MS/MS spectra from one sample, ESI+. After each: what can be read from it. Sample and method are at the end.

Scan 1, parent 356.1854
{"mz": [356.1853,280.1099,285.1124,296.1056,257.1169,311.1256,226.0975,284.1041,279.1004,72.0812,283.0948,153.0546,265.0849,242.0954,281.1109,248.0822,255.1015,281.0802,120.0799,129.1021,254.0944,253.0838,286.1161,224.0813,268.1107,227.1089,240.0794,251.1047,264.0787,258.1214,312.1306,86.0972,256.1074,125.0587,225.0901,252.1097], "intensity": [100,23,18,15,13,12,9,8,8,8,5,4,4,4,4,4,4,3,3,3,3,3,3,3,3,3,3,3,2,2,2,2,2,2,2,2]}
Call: The ion is C21H26NO4+. It comes off at 202 s.

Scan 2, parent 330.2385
{"mz": [171.1480,72.0810,119.0488,120.0530,120.0807,231.1703,132.1014,147.0434,129.1010,148.0488,199.1434,86.0966,173.1280,135.1164,166.0569,84.0807,199.1187,165.0548,172.1508,185.1649,181.0491,151.9857,91.0543,85.0288,149.0512,211.1510,93.0709,121.1033,150.0991,147.1113,124.0408,137.0623,191.1209], "intensity": [100,78,40,36,28,28,25,24,22,18,17,16,15,12,12,11,10,10,8,8,7,7,6,5,5,5,5,5,5,5,5,4,4], "ann": ["C9H19N2O+","C4H10N+","C8H7O+","","C8H10N+","C11H23N2O3+ loss of C5H9NO","C6H14NO2+","C9H7O2+","C6H13N2O+","","C10H19N2O2+","C5H12N+","C8H17N2O2+","C10H15+","","C5H10N+","","C9H9O3+","","C10H21N2O+","C9H9O4+","","C7H7+","C4H5O2+","","","","","","","","",""]}
Call: C16H32N3O4+; most likely C16H31N3O4 as [M+H]+. No structure assigned. (p = 0.78). It comes off at 201 s.
Structure candidates for C16H31N3O4 [M+H]+, most likely first: Val-Val-Ile, CCC(C)C(NC(=O)C(NC(=O)C(N)C(C)C)C(C)C)C(=O)O (0.20) | Val-Val-Leu, CC(C)CC(NC(=O)C(NC(=O)C(N)C(C)C)C(C)C)C(=O)O (0.06) | other (0.74)

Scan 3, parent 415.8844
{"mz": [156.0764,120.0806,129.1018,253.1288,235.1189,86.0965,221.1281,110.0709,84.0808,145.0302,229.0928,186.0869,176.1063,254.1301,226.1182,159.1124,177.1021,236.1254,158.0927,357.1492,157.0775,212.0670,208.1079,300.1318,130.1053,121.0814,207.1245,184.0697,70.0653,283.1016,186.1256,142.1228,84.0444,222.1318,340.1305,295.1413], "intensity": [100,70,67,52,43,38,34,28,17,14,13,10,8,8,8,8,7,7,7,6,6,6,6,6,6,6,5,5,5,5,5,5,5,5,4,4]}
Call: Low-mass fragments fit 159.1124 C7H15N2O2+, 156.0764 C6H10N3O2+, 129.1018 C6H13N2O+, 120.0806 C8H10N+, 110.0709 C5H8N3+, 86.0965 C5H12N+, 84.0808 C5H10N+, 70.0653 C4H8N+. Possible markers: 120.0806 (phenylalanine immonium), 110.0709 (histidine immonium), 86.0965 (leucine or isoleucine immonium). No formula scored well. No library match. It comes off at 212 s.

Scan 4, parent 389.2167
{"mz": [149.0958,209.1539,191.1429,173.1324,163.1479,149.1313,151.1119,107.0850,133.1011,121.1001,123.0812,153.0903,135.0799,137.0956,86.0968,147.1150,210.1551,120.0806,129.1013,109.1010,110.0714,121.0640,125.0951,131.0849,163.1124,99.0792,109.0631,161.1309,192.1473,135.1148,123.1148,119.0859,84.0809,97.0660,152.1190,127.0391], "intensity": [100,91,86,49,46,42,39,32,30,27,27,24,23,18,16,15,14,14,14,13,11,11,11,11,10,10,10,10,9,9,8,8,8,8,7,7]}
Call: Neutral losses: C6H12O6 to 209.1539. Low-mass fragments fit 173.1324 C13H17+, 163.1479 C12H19+, 151.1119 C10H15O+, 149.0958 C10H13O+, 137.0956 C9H13O+, 135.0799 C9H11O+, 133.1011 C10H13+, 131.0849 C10H11+, 127.0391 C6H7O3+, 120.0806 C8H10N+, 110.0714 C5H8N3+, 109.1010 C8H13+, 107.0850 C8H11+, 86.0968 C5H12N+, 84.0809 C5H10N+. Possible markers: 86.0968 (leucine or isoleucine immonium). No formula scored well. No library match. It comes off at 212 s.

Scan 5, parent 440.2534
{"mz": [147.0443,204.1012,440.2555,120.0800,294.2171,195.0647,129.1004,277.1917,86.0962,148.0453,205.1039,177.0544,264.1227,136.0657,110.0704,119.0505,116.0703,84.0812,220.1310,295.2188,438.2462,187.0361,357.1783,159.0876,209.0912,395.1709,175.1479,176.1046,292.2001,158.0857,147.1122,207.1125,85.0270,275.1749,127.0381,380.2085], "intensity": [100,63,33,31,29,26,21,14,13,12,10,10,9,9,9,9,9,9,8,7,7,7,7,6,6,6,6,6,6,5,5,5,5,5,5,5], "ann": ["C9H7O2+","C12H14NO2+","precursor","C8H10N+","C16H28N3O2+","C10H11O4+","","","C5H12N+","","","C10H9O3+","C14H18NO4+","","C5H8N3+","","C5H10NO2+","C5H10N+","","","","","","","C10H13N2O3+","","C13H19+","","","","C6H15N2O2+","C11H15N2O2+","","C16H23N2O2+","C6H7O3+",""]}
Call: C25H34N3O4+; most likely C25H33N3O4 as [M+H]+. No structure assigned. (p = 0.87). It comes off at 218 s.
Structure candidates for C25H33N3O4 [M+H]+, most likely first: O=C(C=Cc1ccc(O)cc1)NCCCNCCCCNC(=O)CCc1ccc(O)cc1 (in silico) (0.13) | O=C(C=Cc1ccc(O)cc1)NCCCCNCCCNC(=O)CCc1ccc(O)cc1 (in silico) (0.03) | other (0.84)

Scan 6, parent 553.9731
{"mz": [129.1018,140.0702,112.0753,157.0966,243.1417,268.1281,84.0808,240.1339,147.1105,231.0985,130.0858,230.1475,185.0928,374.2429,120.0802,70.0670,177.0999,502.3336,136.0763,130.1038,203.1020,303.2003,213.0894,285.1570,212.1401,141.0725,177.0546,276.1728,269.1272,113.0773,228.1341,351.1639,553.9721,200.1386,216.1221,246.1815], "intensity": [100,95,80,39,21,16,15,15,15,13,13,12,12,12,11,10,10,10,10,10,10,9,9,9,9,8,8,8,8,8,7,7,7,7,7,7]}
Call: Low-mass fragments fit 157.0966 C7H13N2O2+, 140.0702 C7H10NO2+, 130.0858 C6H12NO2+, 129.1018 C6H13N2O+, 120.0802 C8H10N+, 112.0753 C6H10NO+, 84.0808 C5H10N+. No formula scored well. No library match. It comes off at 204 s.

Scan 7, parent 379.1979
{"mz": [271.1078,243.1122,129.1021,137.0951,120.0806,299.1045,166.0857,245.0925,287.1027,229.0975,165.0899,257.0924,272.1063,215.1175,223.1067,155.1061,317.1123,177.1028,226.0873,289.1193,157.0966,281.0925,109.1012,227.0853,253.1001,198.0928,84.0806,136.0753,201.1031,228.0936,273.1282,377.1630,130.0508,259.1055,86.0966,72.0808], "intensity": [100,32,32,29,23,22,21,20,19,16,16,13,8,8,7,7,7,7,7,6,6,6,6,6,5,5,5,5,5,5,5,4,4,4,4,4], "ann": ["C15H15N2O3+","C14H15N2O2+","C6H13N2O+","C9H13O+","C8H10N+","","C9H12NO2+","C13H13N2O3+","C15H15N2O4+ loss of C3H12N2O","C13H13N2O2+","C10H13O2+","","","C13H15N2O+","C11H15N2O3+","C9H15O2+","","C10H13N2O+","","","C7H13N2O2+","","C8H13+","","","","C5H10N+","C8H10NO+","","","","","","","C5H12N+",""]}
Call: Tentative composition C18H27N4O5+. This spectrum alone may not be enough to confirm it. (p = 0.68). It comes off at 204 s.
Structure candidates for C18H26N4O5 [M+H]+, most likely first: Asn-Val-Phe, CC(C)C(NC(=O)C(N)CC(N)=O)C(=O)NC(Cc1ccccc1)C(=O)O (0.20) | other (0.80)

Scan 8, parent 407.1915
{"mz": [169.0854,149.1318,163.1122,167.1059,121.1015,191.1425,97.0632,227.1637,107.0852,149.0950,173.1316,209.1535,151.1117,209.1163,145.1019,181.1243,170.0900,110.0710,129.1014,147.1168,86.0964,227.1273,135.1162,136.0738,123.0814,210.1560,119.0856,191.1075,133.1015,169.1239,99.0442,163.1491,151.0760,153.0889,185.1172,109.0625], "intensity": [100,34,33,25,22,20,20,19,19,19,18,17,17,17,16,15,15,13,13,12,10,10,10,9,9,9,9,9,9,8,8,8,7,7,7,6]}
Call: Low-mass fragments fit 173.1316 C13H17+, 151.1117 C10H15O+, 149.1318 C11H17+, 147.1168 C11H15+, 135.1162 C10H15+, 119.0856 C9H11+, 110.0710 C5H8N3+, 107.0852 C8H11+, 99.0442 C5H7O2+, 86.0964 C5H12N+. No formula scored well. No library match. It comes off at 208 s.

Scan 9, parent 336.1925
{"mz": [143.1182,120.0796,166.0859,72.0806,129.1028,171.1127,159.0870,132.0799,163.0407,84.0802,110.0699,121.0821,174.1471,147.0445,116.0713,119.0481,317.1199,250.1024,156.1369], "intensity": [100,83,36,32,26,19,15,13,12,12,8,7,7,7,7,6,6,5,5], "ann": ["C7H15N2O+","C8H10N+","C9H12NO2+","C4H10N+","C6H13N2O+","C8H15N2O2+","","C9H10N+","","C5H10N+","","","","C9H7O2+","","C8H7O+","","",""]}
Call: [M+H]+ of C17H25N3O4; a weak lead is Ala-Val-Phe, CC(N)C(=O)NC(C(=O)NC(Cc1ccccc1)C(=O)O)C(C)C or something close to it. Class: Polypeptides. (p = 0.52). It comes off at 197 s.
Structure candidates for C17H25N3O4 [M+H]+, most likely first: Ala-Val-Phe, CC(N)C(=O)NC(C(=O)NC(Cc1ccccc1)C(=O)O)C(C)C (0.25) | Val-Ala-Phe, CC(NC(=O)C(N)C(C)C)C(=O)NC(Cc1ccccc1)C(=O)O (0.07) | other (0.68)

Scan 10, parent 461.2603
{"mz": [86.0966,217.0806,189.0873,171.0768,303.0474,129.1009,189.1239,201.1243,270.1783,129.0651,157.0969,229.1171,136.0761,187.1454,145.0964,120.0810,171.1123,410.1690,245.1855,212.0909,143.1181,218.0807,166.0865,227.1736,84.0817,173.1295,187.1082,146.0593,130.0896,204.0659,159.0937,181.0972,190.1218,155.0814,246.1364,156.0775], "intensity": [100,63,45,40,40,35,29,27,27,27,23,22,22,18,17,17,16,16,15,14,14,12,12,12,12,12,11,11,10,10,10,9,9,9,9,9], "ann": ["C5H12N+","C8H13N2O5+","C7H13N2O4+","C7H11N2O3+","","","C8H17N2O3+","","","C5H9N2O2+","C7H13N2O2+","C10H17N2O4+","C8H10NO+","","C6H13N2O2+","C8H10N+","C8H15N2O2+","","C12H25N2O3+","C10H14NO4+","C7H15N2O+","C12H12NO3+","C9H12NO2+","","","","C8H15N2O3+","C9H8NO+","","C11H10NO3+","","C9H13N2O2+","C12H16NO+","C7H11N2O2+","",""]}
Call: Tentative composition C20H37N4O8+. (p = 0.56). It comes off at 215 s.

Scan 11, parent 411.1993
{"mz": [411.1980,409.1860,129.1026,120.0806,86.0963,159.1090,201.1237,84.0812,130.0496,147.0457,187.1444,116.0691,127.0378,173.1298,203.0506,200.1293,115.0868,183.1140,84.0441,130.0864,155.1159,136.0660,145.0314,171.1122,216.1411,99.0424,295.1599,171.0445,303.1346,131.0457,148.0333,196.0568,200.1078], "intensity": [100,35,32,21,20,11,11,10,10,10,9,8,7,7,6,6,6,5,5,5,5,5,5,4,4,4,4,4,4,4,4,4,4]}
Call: Low-mass fragments fit 171.1122 C8H15N2O2+, 130.0864 C6H12NO2+, 130.0496 C5H8NO3+, 120.0806 C8H10N+, 115.0868 C5H11N2O+, 86.0963 C5H12N+, 84.0441 C4H6NO+. Possible markers: 120.0806 (phenylalanine immonium), 86.0963 (leucine or isoleucine immonium). No formula scored well. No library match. It comes off at 209 s.

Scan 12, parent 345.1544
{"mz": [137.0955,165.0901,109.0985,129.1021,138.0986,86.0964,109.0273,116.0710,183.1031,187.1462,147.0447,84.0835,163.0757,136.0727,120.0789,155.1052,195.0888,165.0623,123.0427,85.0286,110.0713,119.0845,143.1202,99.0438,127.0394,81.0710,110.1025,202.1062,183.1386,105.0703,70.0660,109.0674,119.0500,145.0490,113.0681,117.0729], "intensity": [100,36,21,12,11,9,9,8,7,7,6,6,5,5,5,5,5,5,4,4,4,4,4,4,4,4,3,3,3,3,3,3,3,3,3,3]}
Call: Neutral losses: C6H12O6 to 165.0901. Low-mass fragments fit 137.0955 C9H13O+, 129.1021 C6H13N2O+, 86.0964 C5H12N+. No formula scored well. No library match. It comes off at 205 s.

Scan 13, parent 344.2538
{"mz": [241.0711,137.0590,86.0965,170.0720,242.0790,185.1648,163.0746,177.0530,231.1702,145.0284,72.0821,138.0642,135.0792,154.0856,229.1550,129.1036,187.1466,183.1500,110.0715,145.0631,137.0929,70.0665,142.1225,132.0984,122.0359,133.0625,105.0700,186.1654,171.0728,151.0750,136.0708,199.1769,165.0910,243.0814,197.1275,233.1508], "intensity": [100,76,69,51,31,30,15,15,11,10,10,10,10,8,8,8,7,7,7,7,7,6,6,6,6,6,6,5,5,5,5,5,4,4,4,4], "ann": ["","C8H9O2+","C5H12N+","C12H10O+•","","C10H21N2O+","C10H11O2+","","C11H23N2O3+","C9H5O2+","","","","C8H12NO2+","C11H21N2O3+","","","","C5H8N3+","","","","C8H16NO+","","","","C8H9+","","","C9H11O2+","C3H10N3O3+","","C10H13O2+","","C10H17N2O2+",""]}
Call: C17H34N3O4+; most likely C17H33N3O4 as [M+H]+. No structure assigned. A better scan would help confirm this. (p = 0.91). It comes off at 220 s.

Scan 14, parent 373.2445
{"mz": [86.0962,242.1503,197.1280,243.1344,131.1162,132.1021,215.1378,129.1028,120.0796,148.0766,208.1330,209.1024,102.0543,143.1177,303.0482,208.0965,129.0651,209.1366,101.0699,110.0722,196.1439,149.0775,214.1536,244.1407,166.0860,132.0823,371.1674,152.1089,130.0655,141.0741,182.1085,159.0892,99.0530,245.1863,171.1120,87.0980], "intensity": [100,68,57,49,34,32,30,30,21,20,19,18,17,17,16,16,14,13,12,12,12,10,10,10,9,9,9,9,8,8,8,8,8,8,8,7], "ann": ["C5H12N+","","C10H17N2O2+","","","C6H14NO2+","C10H19N2O3+","C6H13N2O+","C8H10N+","","C12H18NO2+","","C4H8NO2+","C7H15N2O+","","","C5H9N2O2+","","C4H9N2O+","","C10H18N3O+","","C10H20N3O2+","","C9H12NO2+","","","","C9H8N+","","","","","C12H25N2O3+","C8H15N2O2+",""]}
Call: C17H33N4O5+; most likely C17H32N4O5 as [M+H]+. No structure assigned. (p = 0.90). It comes off at 212 s.

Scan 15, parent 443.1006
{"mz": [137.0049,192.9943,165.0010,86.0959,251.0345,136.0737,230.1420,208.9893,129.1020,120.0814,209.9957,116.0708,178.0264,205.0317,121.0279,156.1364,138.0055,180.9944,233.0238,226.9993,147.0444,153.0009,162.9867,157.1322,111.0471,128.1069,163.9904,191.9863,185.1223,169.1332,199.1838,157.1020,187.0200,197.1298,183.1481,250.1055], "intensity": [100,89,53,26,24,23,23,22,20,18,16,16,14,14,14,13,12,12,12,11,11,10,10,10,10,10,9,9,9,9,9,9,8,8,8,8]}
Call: Low-mass fragments fit 169.1332 C9H17N2O+, 129.1020 C6H13N2O+, 128.1069 C7H14NO+, 116.0708 C5H10NO2+, 86.0959 C5H12N+. Possible markers: 86.0959 (leucine or isoleucine immonium). No formula scored well. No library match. It comes off at 201 s.

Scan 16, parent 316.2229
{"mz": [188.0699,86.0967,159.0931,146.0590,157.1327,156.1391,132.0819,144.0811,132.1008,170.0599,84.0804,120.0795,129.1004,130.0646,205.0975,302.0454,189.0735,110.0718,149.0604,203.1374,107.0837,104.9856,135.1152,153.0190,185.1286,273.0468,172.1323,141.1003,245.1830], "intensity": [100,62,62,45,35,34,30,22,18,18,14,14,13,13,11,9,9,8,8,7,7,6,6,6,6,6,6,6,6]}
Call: Low-mass fragments fit 86.0967 C5H12N+, 84.0804 C5H10N+. Possible markers: 86.0967 (leucine or isoleucine immonium). No formula scored well. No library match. It comes off at 216 s.

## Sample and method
Source given for the study: food metagenome
Acquired on: maXis
Preparation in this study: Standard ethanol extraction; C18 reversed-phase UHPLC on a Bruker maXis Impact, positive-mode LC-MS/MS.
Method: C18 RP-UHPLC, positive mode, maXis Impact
Extract: ethanol
Dataset: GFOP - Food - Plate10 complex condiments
